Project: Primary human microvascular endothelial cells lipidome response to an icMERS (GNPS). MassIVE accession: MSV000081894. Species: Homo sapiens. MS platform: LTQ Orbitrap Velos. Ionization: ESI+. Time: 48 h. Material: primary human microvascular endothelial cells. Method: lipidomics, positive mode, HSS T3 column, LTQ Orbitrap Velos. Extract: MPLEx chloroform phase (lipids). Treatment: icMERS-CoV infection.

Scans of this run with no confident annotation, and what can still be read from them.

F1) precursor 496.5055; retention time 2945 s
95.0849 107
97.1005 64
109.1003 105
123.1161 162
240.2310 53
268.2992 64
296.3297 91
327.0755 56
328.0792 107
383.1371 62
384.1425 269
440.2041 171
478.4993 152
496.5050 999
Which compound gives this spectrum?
Small ions: 123.1161 C9H15+, 109.1003 C8H13+, 97.1005 C7H13+, 95.0849 C7H11+.

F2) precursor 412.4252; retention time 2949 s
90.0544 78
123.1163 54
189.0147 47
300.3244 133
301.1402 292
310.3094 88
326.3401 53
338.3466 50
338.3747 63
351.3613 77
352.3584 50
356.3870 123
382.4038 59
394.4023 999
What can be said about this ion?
Small ions: 123.1163 C9H15+, 90.0544 C3H8NO2+.

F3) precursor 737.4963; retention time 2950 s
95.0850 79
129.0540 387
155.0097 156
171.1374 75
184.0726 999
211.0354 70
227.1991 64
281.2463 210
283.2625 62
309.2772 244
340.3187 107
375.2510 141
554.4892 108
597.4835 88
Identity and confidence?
Small ions: 171.1374 C10H19O2+, 129.0540 C6H9O3+, 95.0850 C7H11+.

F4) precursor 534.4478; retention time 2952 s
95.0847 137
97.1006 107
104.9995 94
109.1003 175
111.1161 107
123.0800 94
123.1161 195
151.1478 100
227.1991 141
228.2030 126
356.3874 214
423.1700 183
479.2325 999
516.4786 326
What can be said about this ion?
Small ions: 151.1478 C11H19+, 123.1161 C9H15+, 123.0800 C8H11O+, 111.1161 C8H15+, 109.1003 C8H13+, 97.1006 C7H13+, 95.0847 C7H11+.

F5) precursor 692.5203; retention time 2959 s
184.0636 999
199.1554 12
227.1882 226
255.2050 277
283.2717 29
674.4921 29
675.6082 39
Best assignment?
The ion is C37H75NO8P+. Likely class: Glycerophospholipids. A better scan would help confirm this. (p = 0.91)

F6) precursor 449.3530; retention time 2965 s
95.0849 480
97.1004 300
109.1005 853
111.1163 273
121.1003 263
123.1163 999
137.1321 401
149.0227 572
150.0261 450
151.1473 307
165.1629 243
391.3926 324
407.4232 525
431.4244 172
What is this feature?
Small ions: 165.1629 C12H21+, 151.1473 C11H19+, 137.1321 C10H17+, 123.1163 C9H15+, 121.1003 C9H13+, 111.1163 C8H15+, 109.1005 C8H13+, 97.1004 C7H13+, 95.0849 C7H11+.

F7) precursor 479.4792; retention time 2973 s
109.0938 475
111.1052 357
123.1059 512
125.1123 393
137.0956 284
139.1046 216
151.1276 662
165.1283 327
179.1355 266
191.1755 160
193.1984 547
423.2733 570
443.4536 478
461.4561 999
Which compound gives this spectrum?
Best ion formula, uncertain: C32H63O2+. A better scan would help confirm this. Some main peaks are unassigned, so the spectrum may be mixed.

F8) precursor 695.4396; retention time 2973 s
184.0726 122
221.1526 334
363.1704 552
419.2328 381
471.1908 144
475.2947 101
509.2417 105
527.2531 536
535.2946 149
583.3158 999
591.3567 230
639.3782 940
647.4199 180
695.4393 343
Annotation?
Losses from the precursor: C4H8 to 639.3782. Tentative formulas, best first: C42H64O6P+ 0.27.

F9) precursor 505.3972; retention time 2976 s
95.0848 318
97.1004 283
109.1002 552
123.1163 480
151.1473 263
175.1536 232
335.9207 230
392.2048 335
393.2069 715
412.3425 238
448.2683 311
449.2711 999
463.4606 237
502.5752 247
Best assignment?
Best ion formula, uncertain: C30H53N2O4+. A better scan would help confirm this.

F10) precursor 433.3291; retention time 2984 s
95.0850 46 C7H11+
97.1005 37
109.1007 66 C8H13+
111.1163 30
123.1163 60 C9H15+
137.1322 40 C10H17+
149.0593 999 C9H9O2+
150.0627 91
151.1472 30
343.0141 37
344.0177 30
345.0118 87
363.0204 57
415.3928 40
Best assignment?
Best ion formula, uncertain: C27H45O4+. (p = 0.51)

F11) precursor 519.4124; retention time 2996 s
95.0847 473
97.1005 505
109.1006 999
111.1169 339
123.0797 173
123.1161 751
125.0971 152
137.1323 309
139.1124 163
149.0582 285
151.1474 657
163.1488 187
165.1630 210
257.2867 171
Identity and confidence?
Small ions: 165.1630 C12H21+, 151.1474 C11H19+, 137.1323 C10H17+, 123.1161 C9H15+, 111.1169 C8H15+, 109.1006 C8H13+, 97.1005 C7H13+, 95.0847 C7H11+.

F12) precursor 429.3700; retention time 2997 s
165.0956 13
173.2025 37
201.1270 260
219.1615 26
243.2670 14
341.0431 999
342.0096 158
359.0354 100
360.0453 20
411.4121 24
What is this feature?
Reads as siloxane background ion. A better scan would help confirm this. (p = 0.93)

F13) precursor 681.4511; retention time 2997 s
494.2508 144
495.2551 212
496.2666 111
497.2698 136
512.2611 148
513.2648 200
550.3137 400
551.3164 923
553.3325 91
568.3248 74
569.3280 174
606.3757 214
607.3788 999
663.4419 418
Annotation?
Losses from the precursor: H2O to 663.4419. Tentative formulas, best first: C38H65O10+ 0.63. The first would be C38H64O10 as [M+H]+. If C38H65O10+: fragments: 663.4419 C38H63O9+, 607.3788 C34H55O9+, 569.3280 C30H49O10+, 553.3325 C30H49O9+, 551.3164 C30H47O9+, 513.2648 C26H41O10+, 497.2698 C26H41O9+, 495.2551 C26H39O9+.

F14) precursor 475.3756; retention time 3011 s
95.0848 112 C7H11+
97.1005 84 C7H13+
107.0849 61 C8H11+
109.1007 127 C8H13+
121.1005 57 C9H13+
123.0800 57 C8H11O+
123.1163 133 C9H15+
137.0957 53 C9H13O+
137.1323 76 C10H17+
149.0227 999 C8H5O3+
149.0594 60 C9H9O2+
307.1089 71
363.1700 257
419.2326 723
What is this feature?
C30H51O4+; most likely C30H50O4 as [M+H]+. No structure assigned. Likely class: Benzene and substituted derivatives. (p = 0.90).
Structure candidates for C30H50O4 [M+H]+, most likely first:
  8% Diundecyl phthalate, CCCCCCCCCCCOC(=O)c1ccccc1C(=O)OCCCCCCCCCCC
  6% 2-docosoxycarbonylbenzoic acid, CCCCCCCCCCCCCCCCCCCCCCOC(=O)c1ccccc1C(=O)O
  86% other

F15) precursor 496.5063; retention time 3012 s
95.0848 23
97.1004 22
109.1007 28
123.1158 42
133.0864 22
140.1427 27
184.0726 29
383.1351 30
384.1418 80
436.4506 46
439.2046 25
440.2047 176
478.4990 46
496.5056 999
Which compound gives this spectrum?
Best ion formula, uncertain: C32H66NO2+. A better scan would help confirm this.
